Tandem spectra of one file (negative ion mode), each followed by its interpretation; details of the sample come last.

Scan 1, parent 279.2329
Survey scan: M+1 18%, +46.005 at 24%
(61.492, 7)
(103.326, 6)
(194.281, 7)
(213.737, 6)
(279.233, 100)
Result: Composition C18H31O2-; not identified further. Possibly formed in the source. RT 20.1 min. Energy setting: 30.

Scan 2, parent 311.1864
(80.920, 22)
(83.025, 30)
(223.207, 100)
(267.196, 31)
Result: Tentatively COC(C)(C)CCCC(C)CC=C(C(=O)O)C(C)=CC(=O)O (C17H28O5, [M-H]-). The spectrum may be mixed. RT 20.1 min. Energy setting: 30.
Ranked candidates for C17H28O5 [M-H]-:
- COC(C)(C)CCCC(C)CC=C(C(=O)O)C(C)=CC(=O)O 52%
- 5-oxo-2-(1-oxododecan-2-yl)oxolane-2-carboxylic acid, CCCCCCCCCCC(C=O)C1(C(=O)O)CCC(=O)O1 7%
- something else 41%
Annotated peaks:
- m/z 223.207 C15H27O-

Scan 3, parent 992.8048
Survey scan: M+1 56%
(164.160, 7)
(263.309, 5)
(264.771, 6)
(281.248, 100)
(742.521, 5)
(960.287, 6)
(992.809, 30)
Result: Best ion formula, uncertain: C59H111NO8P-. RT 20.1 min. Energy setting: 30.
Annotated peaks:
- m/z 281.248 C18H33O2-
- m/z 992.809 C59H111NO8P- (precursor)

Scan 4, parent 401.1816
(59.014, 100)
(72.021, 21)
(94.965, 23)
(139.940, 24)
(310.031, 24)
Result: Composition C19H29O9-; not identified further. A better scan would help confirm this. The spectrum may be mixed. RT 20.1 min. Energy setting: 30.
Annotated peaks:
- m/z 59.014 C2H3O2-

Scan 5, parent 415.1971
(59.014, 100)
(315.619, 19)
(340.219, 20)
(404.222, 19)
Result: Composition C20H31O9-; not identified further. A better scan would help confirm this. The spectrum may be mixed. RT 20.1 min. Energy setting: 30.
Annotated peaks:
- m/z 59.014 C2H3O2-

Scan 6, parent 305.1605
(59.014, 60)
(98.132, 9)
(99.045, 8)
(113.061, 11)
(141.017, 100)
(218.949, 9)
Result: Composition C14H25O7-; not identified further. Another ion of the same compound would help confirm this. Much of the strong signal is not assigned to this ion. The spectrum may be mixed. RT 20.1 min. Energy setting: 30.

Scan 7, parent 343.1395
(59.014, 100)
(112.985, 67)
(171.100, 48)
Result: Best ion formula, uncertain: C16H23O8-. A better scan would help confirm this. The spectrum may be mixed. RT 20.1 min. Energy setting: 30.

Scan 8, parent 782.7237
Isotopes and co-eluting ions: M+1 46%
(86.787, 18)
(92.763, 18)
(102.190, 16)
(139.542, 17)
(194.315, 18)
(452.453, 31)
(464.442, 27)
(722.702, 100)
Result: Probably Cer 46:0;O3, C46H93NO4, as [M+CH3COO]-. RT 20.1 min. Energy setting: 30.

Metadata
Source: Caenorhabditis elegans
MS platform: Thermo Orbitrap ID-X Tribrid
Medium: NGM plates with OP50, 51 mM NaCl
Method: negative mode lipidomics, C18
Genotype: wild type
Time: day 1 adult
Material: whole worms (day 1 adults)
Sample metadata: sample source: C.Elegans tissue
Study: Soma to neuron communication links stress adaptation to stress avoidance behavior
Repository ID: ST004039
